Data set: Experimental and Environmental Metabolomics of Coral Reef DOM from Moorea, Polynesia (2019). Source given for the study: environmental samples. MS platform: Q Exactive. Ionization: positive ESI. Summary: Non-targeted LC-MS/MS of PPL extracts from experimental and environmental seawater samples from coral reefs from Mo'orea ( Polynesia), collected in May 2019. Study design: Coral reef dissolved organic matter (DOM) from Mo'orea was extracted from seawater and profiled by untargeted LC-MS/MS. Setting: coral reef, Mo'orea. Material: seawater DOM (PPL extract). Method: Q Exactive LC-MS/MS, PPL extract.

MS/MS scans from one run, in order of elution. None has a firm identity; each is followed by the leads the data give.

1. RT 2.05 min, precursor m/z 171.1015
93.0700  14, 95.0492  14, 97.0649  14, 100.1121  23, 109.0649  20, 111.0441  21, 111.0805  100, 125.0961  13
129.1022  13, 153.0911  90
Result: Losses from the precursor: H2O to 153.0911, CH2O2 to 125.0961, C2H4O2 to 111.0805. Small ions: 153.0911 C9H13O2+, 129.1022 C6H13N2O+, 125.0961 C8H13O+, 111.0805 C7H11O+, 111.0441 C6H7O2+, 109.0649 C7H9O+, 97.0649 C6H9O+, 95.0492 C6H7O+, 93.0700 C7H9+.

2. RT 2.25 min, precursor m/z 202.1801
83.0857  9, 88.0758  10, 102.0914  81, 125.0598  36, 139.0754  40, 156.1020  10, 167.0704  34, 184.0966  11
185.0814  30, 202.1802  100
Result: The ion is C11H24NO2+.

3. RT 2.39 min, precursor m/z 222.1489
91.0542  8 = C7H7+, 99.0441  19 = C5H7O2+, 107.0855  6 = C8H11+, 116.0708  11 = C5H10NO2+, 143.0703  6, 176.1067  11 = C11H14NO+ loss of C2H6O, 187.0426  9, 204.1024  18
205.0527  14, 222.1494  100 = C13H20NO2+ (precursor)
Result: The ion is C13H20NO2+. This scan alone may not settle the call.

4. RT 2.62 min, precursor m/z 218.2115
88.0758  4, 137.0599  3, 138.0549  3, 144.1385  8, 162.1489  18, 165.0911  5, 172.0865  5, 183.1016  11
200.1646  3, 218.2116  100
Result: Tentatively dibutyl-bis(2-hydroxyethyl)azanium, CCCC[N+](CCO)(CCO)CCCC or a related isomer (C12H28NO2, [M]+).

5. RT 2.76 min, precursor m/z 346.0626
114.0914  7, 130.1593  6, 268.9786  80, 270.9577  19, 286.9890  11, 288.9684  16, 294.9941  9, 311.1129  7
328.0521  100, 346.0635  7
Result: Reads as metal adduct ion.

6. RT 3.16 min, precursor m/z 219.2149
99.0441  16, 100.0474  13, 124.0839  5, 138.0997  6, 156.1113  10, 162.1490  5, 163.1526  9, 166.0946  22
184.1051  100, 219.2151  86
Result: Tentative composition C12H28NO2+. What was isolated is the M+1 isotope of that ion.

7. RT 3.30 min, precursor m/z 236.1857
98.0966  51 = C6H12N+, 115.0755  14 = C6H11O2+, 126.0915  100 = C7H12NO+, 156.1386  15 = C9H18NO+ loss of C2H8O3, 174.1492  27 = C9H20NO2+ loss of C2H6O2, 190.1219  10, 195.0873  8, 201.1128  8
218.1180  21, 236.1846  28 = C11H26NO4+ (precursor)
Result: The ion is C11H26NO4+. This scan alone may not settle the call.

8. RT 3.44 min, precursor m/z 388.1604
87.0442  5 = C4H7O2+, 89.0598  100 = C4H9O2+, 133.0860  70 = C6H13O3+, 177.1123  19 = C8H17O4+, 283.1755  4, 289.1071  4, 307.1177  4, 335.1123  5 = C17H19O7+ loss of 2 H2O + NH3
353.1229  6 = C17H21O8+ loss of H2O + NH3, 371.2279  29
Result: C17H26NO9+; most likely C17H22O9 as [M+NH4]+. No structure assigned.

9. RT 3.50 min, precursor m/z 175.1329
75.0444  12 = C3H7O2+, 81.0700  7 = C6H9+ loss of C3H10O3, 87.0442  5 = C4H7O2+ loss of C5H12O, 97.0649  24 = C6H9O+ loss of C3H10O2, 101.0598  100 = C5H9O2+ loss of C4H10O, 115.0755  20 = C6H11O2+ loss of C3H8O, 117.0910  16 = C6H13O2+ loss of C3H6O, 119.1263  9
133.1014  6, 147.0808  8
Result: C9H19O3+; most likely C9H18O3 as [M+H]+. No structure assigned.

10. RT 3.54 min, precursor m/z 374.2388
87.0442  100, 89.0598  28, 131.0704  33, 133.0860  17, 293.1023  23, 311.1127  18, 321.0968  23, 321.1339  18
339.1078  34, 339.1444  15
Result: The ion is C15H36NO9+. This scan alone may not settle the call.

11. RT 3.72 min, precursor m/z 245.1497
93.0700  12 = C7H9+, 107.0856  11 = C8H11+, 124.1122  15 = C8H14N+, 135.0805  24 = C9H11O+, 152.1071  28 = C9H14NO+ loss of C2H7NO3, 170.1177  48 = C9H16NO2+ loss of C2H5NO2, 195.1132  10 = C10H15N2O2+ loss of CH6O2, 202.1439  26 = C10H20NO3+ loss of HNCO
213.1242  27 = C10H17N2O3+ loss of CH4O, 245.1497  100 = C11H21N2O4+ (precursor)
Result: C11H21N2O4+; most likely C11H20N2O4 as [M+H]+. No structure assigned.

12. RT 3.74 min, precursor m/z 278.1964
98.0965  28 = C6H12N+, 103.0391  11 = C4H7O3+, 107.0856  10 = C8H11+, 116.1071  9 = C6H14NO+, 156.1385  74 = C9H18NO+, 174.1490  100 = C9H20NO2+, 216.1960  9 = C12H26NO2+ loss of CH2O3, 218.1752  54 = C11H24NO3+ loss of C2H4O2
236.1498  13 = C10H22NO5+ loss of C3H6, 278.1986  23 = C13H28NO5+ (precursor)
Result: Tentative composition C13H28NO5+.

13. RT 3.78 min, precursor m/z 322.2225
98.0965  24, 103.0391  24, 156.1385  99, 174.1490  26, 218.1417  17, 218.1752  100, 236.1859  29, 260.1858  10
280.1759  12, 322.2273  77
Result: Losses from the precursor: C3H6 to 280.1759. Formula candidates: C15H32NO6+ (87% of fragment height). Under C15H32NO6+: main product ions: 280.1759 C12H26NO6+, 260.1858 C13H26NO4+, 236.1859 C11H26NO4+, 218.1752 C11H24NO3+, 174.1490 C9H20NO2+, 156.1385 C9H18NO+, 103.0391 C4H7O3+.

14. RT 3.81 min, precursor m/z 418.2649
87.0442  100 = C4H7O2+, 89.0598  30 = C4H9O2+, 131.0704  17 = C6H11O3+, 133.0860  18 = C6H13O3+, 175.0965  12 = C8H15O4+, 201.1117  21 = C10H17O4+, 319.1181  17, 337.1280  19
365.1231  24, 383.1352  19
Result: C17H40NO10+; most likely C17H36O10 as [M+NH4]+. No structure assigned.

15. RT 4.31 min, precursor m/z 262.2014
85.0649  49 = C5H9O+, 107.0856  13 = C8H11+, 109.0648  10 = C7H9O+, 121.1013  39, 125.0962  8 = C8H13O+, 139.1118  20 = C9H15O+, 149.0962  13 = C10H13O+, 167.1068  100 = C10H15O2+ loss of C3H13NO2
185.1174  23 = C10H17O3+ loss of C3H11NO, 227.1282  10
Result: C13H28NO4+; most likely C13H24O4 as [M+NH4]+. No structure assigned.
